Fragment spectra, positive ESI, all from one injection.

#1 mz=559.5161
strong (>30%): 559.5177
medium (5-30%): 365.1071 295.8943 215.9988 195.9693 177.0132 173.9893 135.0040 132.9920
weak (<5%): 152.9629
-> Ion formula C34H68N2NaO2+; adduct and structure open. This ion alone may not settle the call. RT = 11.9 min

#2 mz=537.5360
strong (>30%): 282.2797 [C18H36NO+]
medium (5-30%): 299.3055 283.2817 281.2953 [C18H37N2+]
-> Tentatively N-[2-(hexadecanoylamino)ethyl]hexadecanamide, CCCCCCCCCCCCCCCC(=O)NCCNC(=O)CCCCCCCCCCCCCCC or a related isomer (C34H68N2O2, [M+H]+). Likely class: Fatty Acyls. A better scan would help confirm this. RT = 11.9 min.
Candidates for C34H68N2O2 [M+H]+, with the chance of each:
  0.59 N-[2-(hexadecanoylamino)ethyl]hexadecanamide, CCCCCCCCCCCCCCCC(=O)NCCNC(=O)CCCCCCCCCCCCCCC
  0.41 other

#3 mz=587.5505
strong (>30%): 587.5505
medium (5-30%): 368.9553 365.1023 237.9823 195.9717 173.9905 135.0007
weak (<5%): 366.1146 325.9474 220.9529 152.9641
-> Ion formula C36H72N2NaO2+; adduct and structure open. This ion alone may not settle the call. RT = 13.0 min

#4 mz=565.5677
strong (>30%): 310.3115 [C20H40NO+] 282.2803 [C18H36NO+]
medium (5-30%): 565.5683 [C36H73N2O2+ precursor] 365.1051 327.3367 311.3121 309.3263 [C20H41N2+] 299.3077 [C18H39N2O+] 283.2796 281.2947
weak (<5%): 328.3429
-> Likely N-[2-(hexadecanoylamino)ethyl]octadecanamide, CCCCCCCCCCCCCCCCCC(=O)NCCNC(=O)CCCCCCCCCCCCCCC or a close isomer (C36H72N2O2, [M+H]+). RT = 13.1 min.
Candidates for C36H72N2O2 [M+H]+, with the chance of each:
  0.73 N-[2-(hexadecanoylamino)ethyl]octadecanamide, CCCCCCCCCCCCCCCCCC(=O)NCCNC(=O)CCCCCCCCCCCCCCC
  0.27 other

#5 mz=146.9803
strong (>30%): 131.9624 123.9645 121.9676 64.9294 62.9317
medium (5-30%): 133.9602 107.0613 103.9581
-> Likely inorganic or metal-containing ion. RT = 13.1 min

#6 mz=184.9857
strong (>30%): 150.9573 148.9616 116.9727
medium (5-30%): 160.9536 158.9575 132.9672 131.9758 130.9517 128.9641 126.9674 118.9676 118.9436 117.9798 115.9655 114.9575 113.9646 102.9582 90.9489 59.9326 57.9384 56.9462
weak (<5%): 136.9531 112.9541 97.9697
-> Likely inorganic or metal-containing ion. RT = 13.2 min

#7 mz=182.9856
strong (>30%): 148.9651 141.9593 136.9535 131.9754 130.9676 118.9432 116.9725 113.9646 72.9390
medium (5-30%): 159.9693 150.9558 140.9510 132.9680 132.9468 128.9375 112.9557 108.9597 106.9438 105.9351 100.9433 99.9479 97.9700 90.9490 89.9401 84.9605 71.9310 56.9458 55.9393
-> Likely inorganic or metal-containing ion. RT = 13.3 min

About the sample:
Source given for the study: food metagenome
Mass spectrometer: maXis
Method: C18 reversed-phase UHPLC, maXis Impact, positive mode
Extract: ethanol
Material: yogurt
Dataset: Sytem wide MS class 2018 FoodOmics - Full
